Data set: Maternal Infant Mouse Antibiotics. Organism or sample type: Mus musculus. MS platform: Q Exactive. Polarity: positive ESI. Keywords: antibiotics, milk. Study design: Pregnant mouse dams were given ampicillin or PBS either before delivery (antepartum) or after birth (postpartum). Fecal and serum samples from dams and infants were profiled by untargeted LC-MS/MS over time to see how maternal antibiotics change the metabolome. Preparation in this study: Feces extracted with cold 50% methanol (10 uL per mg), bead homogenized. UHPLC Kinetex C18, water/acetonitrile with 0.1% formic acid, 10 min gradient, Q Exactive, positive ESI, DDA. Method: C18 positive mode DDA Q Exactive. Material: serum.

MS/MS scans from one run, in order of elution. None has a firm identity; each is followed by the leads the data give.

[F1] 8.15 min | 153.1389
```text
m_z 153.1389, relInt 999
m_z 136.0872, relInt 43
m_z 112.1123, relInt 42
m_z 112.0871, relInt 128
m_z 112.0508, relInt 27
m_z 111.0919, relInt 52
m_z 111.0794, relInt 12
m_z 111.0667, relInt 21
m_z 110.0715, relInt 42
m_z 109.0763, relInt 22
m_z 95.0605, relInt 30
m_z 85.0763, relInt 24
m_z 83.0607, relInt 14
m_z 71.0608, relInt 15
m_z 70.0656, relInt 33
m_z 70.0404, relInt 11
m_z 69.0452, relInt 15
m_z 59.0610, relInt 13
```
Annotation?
Ion formula C9H17N2+; adduct and structure open.

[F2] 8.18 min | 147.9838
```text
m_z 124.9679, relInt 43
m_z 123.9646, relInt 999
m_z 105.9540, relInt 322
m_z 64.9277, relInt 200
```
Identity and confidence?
Likely inorganic or metal-containing ion. Confidence 0.80.

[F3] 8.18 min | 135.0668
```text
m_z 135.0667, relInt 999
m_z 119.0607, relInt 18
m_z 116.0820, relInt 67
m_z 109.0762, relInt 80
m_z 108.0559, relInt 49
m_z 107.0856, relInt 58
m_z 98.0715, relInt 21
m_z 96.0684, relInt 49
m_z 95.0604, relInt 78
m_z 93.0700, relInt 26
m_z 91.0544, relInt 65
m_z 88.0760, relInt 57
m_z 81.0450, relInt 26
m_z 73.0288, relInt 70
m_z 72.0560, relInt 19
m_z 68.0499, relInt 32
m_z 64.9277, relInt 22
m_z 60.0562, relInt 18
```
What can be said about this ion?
Best ion formula, uncertain: C6H7N4+. Another ion of the same compound would help confirm this.

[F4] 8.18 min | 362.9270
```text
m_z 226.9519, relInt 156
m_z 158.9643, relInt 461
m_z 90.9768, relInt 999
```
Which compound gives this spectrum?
Reads as salt cluster ion (C5H5O10Na6+). Confidence 0.94.

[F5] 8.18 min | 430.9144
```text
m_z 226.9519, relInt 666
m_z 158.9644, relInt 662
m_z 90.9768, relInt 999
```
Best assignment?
Reads as salt cluster ion (C6H6O12Na7+). Confidence 0.84.

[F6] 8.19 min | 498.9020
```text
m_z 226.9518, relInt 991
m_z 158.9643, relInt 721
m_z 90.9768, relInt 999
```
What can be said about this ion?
Reads as salt cluster ion (C7H3O10F6Na6+). Confidence 0.96.

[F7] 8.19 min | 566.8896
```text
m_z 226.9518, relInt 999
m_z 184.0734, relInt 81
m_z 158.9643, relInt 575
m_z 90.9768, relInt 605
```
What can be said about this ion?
Likely inorganic or metal-containing ion. Confidence 0.80.

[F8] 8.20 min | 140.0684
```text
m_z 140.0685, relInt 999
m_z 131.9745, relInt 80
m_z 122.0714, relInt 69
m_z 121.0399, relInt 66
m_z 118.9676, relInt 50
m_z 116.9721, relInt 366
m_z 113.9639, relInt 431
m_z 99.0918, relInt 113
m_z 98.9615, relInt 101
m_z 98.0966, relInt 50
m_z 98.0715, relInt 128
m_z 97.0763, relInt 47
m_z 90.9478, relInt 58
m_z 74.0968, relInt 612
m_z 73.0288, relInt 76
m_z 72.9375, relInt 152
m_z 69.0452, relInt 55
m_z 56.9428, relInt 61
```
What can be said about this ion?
Low-mass fragments fit 98.0715 C4H8N3+, 73.0288 C3H5O2+, 69.0452 C3H5N2+. No confident formula. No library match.

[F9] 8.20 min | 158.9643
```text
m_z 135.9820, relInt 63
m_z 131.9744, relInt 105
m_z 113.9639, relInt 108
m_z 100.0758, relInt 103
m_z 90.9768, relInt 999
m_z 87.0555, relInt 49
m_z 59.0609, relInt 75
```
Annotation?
Likely inorganic or metal-containing ion. Confidence 0.80.

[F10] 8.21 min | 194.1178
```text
m_z 194.1178, relInt 999, ann C11H16NO2+ (precursor)
m_z 172.9777, relInt 74
m_z 149.9617, relInt 103
m_z 136.1204, relInt 59
m_z 136.0871, relInt 63
m_z 135.1170, relInt 683, ann C10H15+
m_z 135.0443, relInt 542, ann C8H7O2+
m_z 133.0861, relInt 60
m_z 131.9511, relInt 85
m_z 126.9724, relInt 63
m_z 125.9644, relInt 60
m_z 112.0871, relInt 80
m_z 110.0714, relInt 85
m_z 93.0701, relInt 90, ann C7H9+
m_z 89.0599, relInt 228
m_z 83.9301, relInt 72
m_z 60.0449, relInt 67, ann C2H6NO+
m_z 58.0657, relInt 225, ann C3H8N+
```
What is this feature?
Best ion formula, uncertain: C11H16NO2+. Confidence 0.80.
Possible structures (probability): (3-carboxyphenyl)methyl-trimethylazanium, C[N+](C)(C)Cc1cccc(C(=O)O)c1 as [M]+, p=0.30; (4-carboxyphenyl)methyl-trimethylazanium, C[N+](C)(C)Cc1ccc(C(=O)O)cc1 as [M]+, p=0.17; 1,3-Benzodioxolylbutanamine, CCC(N)Cc1ccc2c(c1)OCO2 as [M+H]+, p=0.07; other, p=0.46

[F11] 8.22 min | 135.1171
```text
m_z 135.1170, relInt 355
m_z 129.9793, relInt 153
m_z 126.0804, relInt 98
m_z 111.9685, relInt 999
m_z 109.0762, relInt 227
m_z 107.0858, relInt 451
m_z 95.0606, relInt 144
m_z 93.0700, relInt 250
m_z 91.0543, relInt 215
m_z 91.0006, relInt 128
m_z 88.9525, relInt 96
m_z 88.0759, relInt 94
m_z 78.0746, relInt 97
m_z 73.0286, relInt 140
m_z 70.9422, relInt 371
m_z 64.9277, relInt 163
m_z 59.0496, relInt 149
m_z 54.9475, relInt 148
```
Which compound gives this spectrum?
Ion formula C10H15+; adduct and structure open. May be an in-source fragment.

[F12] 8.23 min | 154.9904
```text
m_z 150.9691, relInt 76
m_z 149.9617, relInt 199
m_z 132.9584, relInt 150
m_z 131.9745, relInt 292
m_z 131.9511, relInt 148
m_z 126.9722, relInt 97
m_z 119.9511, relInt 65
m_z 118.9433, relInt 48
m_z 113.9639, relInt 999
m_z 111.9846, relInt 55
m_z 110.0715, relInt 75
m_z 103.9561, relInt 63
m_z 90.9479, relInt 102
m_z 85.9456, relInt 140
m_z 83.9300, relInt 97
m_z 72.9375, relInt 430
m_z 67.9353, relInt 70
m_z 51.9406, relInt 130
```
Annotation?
Likely inorganic or metal-containing ion. Confidence 0.80.

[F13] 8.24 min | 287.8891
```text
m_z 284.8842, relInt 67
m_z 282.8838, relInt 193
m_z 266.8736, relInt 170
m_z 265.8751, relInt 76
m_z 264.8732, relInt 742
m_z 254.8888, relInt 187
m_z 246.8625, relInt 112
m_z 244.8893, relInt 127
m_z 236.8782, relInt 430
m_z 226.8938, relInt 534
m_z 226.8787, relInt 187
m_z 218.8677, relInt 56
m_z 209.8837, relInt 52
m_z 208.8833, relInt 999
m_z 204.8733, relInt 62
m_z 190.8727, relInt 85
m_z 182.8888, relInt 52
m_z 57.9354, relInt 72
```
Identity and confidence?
Likely inorganic or metal-containing ion. Confidence 0.80.

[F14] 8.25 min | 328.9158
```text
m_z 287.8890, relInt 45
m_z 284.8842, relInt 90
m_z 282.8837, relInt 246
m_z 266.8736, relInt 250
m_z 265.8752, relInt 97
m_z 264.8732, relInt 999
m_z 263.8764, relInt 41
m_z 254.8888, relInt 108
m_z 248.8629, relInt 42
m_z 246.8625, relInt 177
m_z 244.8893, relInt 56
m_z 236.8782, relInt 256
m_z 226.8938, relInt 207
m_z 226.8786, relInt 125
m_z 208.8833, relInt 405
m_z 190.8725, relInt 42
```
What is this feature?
Likely inorganic or metal-containing ion. Confidence 0.80.

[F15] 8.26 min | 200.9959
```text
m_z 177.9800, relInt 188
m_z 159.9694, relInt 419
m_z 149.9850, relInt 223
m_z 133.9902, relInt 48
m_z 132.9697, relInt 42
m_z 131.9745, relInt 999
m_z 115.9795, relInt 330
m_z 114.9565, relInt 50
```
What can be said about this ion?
Likely inorganic or metal-containing ion. Confidence 0.80.
